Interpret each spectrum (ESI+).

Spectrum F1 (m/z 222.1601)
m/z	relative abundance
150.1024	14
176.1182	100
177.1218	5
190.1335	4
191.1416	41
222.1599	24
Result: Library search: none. No confident formula. By mass alone: 150.1024 C8H12N3+. RT = 2.2 min

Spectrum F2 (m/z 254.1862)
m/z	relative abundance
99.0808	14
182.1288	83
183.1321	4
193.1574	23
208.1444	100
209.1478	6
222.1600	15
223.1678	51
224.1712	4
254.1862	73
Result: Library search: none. No confident formula. By mass alone: 99.0808 C6H11O+. RT = 2.3 min

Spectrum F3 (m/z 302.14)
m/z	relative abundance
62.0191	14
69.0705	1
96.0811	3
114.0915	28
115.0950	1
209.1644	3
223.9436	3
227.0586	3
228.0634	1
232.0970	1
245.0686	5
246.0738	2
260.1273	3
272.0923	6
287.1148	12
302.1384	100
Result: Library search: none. No confident formula. By mass alone: 114.0915 C6H12NO+, 96.0811 C6H10N+. RT = 2.2 min

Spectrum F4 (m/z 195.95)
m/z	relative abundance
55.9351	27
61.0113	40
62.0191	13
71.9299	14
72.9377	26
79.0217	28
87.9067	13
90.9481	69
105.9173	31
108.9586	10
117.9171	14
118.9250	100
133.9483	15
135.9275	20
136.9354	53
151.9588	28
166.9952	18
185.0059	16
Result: Likely inorganic or metal-containing ion. (p = 0.80). RT = 2.2 min

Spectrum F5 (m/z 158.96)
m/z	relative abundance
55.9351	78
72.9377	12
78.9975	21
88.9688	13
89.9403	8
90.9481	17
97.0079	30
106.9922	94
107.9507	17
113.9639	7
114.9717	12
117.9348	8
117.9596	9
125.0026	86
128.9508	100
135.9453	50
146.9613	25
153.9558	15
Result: Likely inorganic or metal-containing ion. (p = 0.80). RT = 2.2 min

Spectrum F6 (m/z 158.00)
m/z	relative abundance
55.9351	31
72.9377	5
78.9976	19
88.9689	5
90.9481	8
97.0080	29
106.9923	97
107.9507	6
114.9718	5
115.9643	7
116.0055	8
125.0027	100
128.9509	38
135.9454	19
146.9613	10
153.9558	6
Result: Likely inorganic or metal-containing ion. (p = 0.80). RT = 2.2 min

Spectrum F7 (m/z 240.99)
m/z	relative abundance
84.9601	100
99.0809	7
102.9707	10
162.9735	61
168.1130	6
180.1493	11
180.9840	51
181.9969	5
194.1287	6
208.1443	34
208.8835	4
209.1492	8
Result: Likely inorganic or metal-containing ion. (p = 0.80). RT = 2.2 min

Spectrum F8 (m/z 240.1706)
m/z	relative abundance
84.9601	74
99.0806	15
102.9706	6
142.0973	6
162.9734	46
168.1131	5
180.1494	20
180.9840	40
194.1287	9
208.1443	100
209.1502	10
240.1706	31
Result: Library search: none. No confident formula. By mass alone: 168.1131 C8H14N3O+, 142.0973 C6H12N3O+, 99.0806 C6H11O+. RT = 2.2 min

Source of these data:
Species: Euphorbiaceae
Instrument: Q-Exactive Plus
Preparation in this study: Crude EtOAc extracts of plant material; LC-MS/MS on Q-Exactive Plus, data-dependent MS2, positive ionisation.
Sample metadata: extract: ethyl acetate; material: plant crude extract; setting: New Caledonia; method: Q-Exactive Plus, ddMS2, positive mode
Dataset: New Caledonian Euphorbiaceae part2
Repository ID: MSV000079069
